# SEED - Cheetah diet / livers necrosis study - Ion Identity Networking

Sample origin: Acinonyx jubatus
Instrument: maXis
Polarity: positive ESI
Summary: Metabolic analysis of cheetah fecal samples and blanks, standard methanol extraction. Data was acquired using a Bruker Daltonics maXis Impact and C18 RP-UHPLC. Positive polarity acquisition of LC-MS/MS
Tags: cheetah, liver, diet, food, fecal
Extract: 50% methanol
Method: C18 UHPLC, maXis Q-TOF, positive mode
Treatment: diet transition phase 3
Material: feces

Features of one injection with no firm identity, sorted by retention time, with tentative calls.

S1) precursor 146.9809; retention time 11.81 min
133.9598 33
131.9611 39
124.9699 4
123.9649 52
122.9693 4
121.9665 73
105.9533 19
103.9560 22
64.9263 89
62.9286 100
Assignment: Reads as inorganic or metal-containing ion.

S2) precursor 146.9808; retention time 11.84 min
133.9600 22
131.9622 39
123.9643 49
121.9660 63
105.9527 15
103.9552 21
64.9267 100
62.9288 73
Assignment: Reads as inorganic or metal-containing ion.

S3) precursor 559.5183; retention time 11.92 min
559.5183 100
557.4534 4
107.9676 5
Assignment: Reads as inorganic or metal-containing ion. A better scan would help confirm this.
